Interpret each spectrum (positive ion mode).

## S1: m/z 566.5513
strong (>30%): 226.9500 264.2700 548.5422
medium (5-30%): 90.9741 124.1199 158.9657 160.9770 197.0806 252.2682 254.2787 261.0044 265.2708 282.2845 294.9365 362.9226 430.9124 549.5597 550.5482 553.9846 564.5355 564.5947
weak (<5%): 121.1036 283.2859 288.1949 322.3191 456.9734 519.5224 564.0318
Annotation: Ion formula C36H72NO3+; adduct and structure open. This scan alone may not settle the call. Elutes at 10.4 min.

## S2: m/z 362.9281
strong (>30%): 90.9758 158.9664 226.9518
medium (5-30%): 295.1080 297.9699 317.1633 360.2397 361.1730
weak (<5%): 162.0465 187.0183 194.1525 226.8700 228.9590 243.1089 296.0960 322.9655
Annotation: Reads as inorganic or metal-containing ion. Elutes at 10.4 min.

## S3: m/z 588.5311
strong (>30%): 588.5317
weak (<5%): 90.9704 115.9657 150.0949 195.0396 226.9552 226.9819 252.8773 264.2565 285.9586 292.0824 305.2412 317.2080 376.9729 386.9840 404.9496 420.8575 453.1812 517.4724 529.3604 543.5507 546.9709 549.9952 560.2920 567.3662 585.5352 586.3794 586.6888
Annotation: Ion formula probably C38H70NO3+. This scan alone may not settle the call. Elutes at 10.4 min.

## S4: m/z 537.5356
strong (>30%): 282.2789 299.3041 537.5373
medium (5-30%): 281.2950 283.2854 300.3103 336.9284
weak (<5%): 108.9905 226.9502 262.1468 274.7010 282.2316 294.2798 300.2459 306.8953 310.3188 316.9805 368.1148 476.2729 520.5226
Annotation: C34H69N2O2+; most likely C34H68N2O2 as [M+H]+. No structure assigned. This scan alone may not settle the call. Elutes at 10.4 min.
Peak formulas, by exact mass: 537.5373 C34H69N2O2+ precursor | 282.2789 C18H36NO+ | 281.2950 C18H37N2+
Possible structures for C34H68N2O2 [M+H]+ (probability): N-[2-(hexadecanoylamino)ethyl]hexadecanamide, CCCCCCCCCCCCCCCC(=O)NCCNC(=O)CCCCCCCCCCCCCCC: 17% | 2-hexyl-N-[2-(2-hexyldecanoylamino)ethyl]decanamide, CCCCCCCCC(CCCCCC)C(=O)NCCNC(=O)C(CCCCCC)CCCCCCCC: 3% | other: 80%

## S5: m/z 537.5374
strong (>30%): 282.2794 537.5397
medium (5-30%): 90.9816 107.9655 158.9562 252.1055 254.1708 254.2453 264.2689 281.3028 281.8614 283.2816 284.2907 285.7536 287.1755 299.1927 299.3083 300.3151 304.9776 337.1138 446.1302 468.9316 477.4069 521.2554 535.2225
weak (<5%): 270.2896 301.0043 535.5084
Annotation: Ion formula probably C34H69N2O2+. Elutes at 10.4 min.
Peak formulas, by exact mass: 537.5397 C34H69N2O2+ precursor | 299.3083 C18H39N2O+ | 282.2794 C18H36NO+ | 264.2689 C18H34N+
Possible structures for C34H68N2O2 [M+H]+ (probability): N-[2-(hexadecanoylamino)ethyl]hexadecanamide, CCCCCCCCCCCCCCCC(=O)NCCNC(=O)CCCCCCCCCCCCCCC: 31% | other: 69%

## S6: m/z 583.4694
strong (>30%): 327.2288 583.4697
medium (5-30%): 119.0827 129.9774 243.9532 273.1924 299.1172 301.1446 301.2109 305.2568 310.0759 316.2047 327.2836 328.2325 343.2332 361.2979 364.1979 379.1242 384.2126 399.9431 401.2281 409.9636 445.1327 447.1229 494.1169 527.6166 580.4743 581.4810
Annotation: Ion formula probably C36H64NaO4+. Elutes at 10.5 min.

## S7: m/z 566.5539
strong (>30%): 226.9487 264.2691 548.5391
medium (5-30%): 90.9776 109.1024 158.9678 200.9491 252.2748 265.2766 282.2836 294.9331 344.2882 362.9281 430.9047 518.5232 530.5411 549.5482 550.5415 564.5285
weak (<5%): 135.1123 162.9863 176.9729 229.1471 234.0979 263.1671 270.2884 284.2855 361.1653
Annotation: Probably Cer 36:1;O2, C36H71NO3, as [M+H]+. Elutes at 10.4 min.
Peak formulas, by exact mass: 548.5391 C36H70NO2+ (H2O lost) | 264.2691 C18H34N+ | 109.1024 C8H13+

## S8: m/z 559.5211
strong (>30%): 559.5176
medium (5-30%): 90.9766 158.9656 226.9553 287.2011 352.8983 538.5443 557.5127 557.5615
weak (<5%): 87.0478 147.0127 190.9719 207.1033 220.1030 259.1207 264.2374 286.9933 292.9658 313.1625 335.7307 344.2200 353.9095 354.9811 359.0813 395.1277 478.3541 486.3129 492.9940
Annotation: Ion formula probably C34H68N2NaO2+. This ion alone may not settle the call. Elutes at 10.3 min.

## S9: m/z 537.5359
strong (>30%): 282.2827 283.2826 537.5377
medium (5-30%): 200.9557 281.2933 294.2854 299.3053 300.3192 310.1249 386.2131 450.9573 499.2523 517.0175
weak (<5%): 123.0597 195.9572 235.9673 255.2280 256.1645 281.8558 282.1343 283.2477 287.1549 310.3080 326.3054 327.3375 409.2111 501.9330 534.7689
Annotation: C34H69N2O2+; most likely C34H68N2O2 as [M+H]+. No structure assigned. Elutes at 10.4 min.

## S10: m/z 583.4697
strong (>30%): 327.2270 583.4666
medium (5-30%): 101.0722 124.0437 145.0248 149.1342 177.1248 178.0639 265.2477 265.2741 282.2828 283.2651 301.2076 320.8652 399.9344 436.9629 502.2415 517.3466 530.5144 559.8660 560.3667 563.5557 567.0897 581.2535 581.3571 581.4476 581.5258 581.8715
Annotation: By mass alone: 149.1342 C11H17+, 101.0722 C4H9N2O+. Elutes at 10.5 min.

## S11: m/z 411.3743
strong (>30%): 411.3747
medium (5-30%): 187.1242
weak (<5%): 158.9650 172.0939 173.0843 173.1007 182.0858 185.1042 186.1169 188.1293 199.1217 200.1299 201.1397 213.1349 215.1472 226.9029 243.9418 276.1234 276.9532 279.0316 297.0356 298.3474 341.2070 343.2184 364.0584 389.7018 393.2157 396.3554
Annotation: Ion formula probably C28H47N2+. Elutes at 10.3 min.
Peak formulas, by exact mass: 411.3747 C28H47N2+ precursor | 201.1397 C13H17N2+ | 187.1242 C12H15N2+

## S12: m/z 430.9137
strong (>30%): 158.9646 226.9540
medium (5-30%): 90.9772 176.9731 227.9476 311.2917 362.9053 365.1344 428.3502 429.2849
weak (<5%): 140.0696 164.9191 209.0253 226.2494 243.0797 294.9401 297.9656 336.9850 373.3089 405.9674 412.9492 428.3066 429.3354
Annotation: Reads as inorganic or metal-containing ion. Elutes at 10.3 min.

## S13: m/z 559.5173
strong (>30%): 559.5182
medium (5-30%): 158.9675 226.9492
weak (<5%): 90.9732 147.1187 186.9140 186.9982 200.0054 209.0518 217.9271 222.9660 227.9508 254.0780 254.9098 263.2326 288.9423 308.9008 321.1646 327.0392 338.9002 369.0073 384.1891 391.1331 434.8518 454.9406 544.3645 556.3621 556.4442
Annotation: Ion formula probably C34H68N2NaO2+. This ion alone may not settle the call. Elutes at 10.3 min.

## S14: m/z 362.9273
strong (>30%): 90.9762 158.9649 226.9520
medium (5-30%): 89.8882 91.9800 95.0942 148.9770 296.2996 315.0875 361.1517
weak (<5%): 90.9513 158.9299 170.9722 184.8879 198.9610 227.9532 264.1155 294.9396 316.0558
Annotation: Reads as inorganic or metal-containing ion. Elutes at 10.3 min.

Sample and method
Organism or sample type: Homo sapiens
MS platform: impact
Study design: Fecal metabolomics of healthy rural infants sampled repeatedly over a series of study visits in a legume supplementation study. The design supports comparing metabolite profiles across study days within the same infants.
Time: day 0
Material: feces
Extract: ethanol-water (9:1)
Method: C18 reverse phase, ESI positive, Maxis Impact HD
Clinical group: healthy
Title: Malawi Legume Study
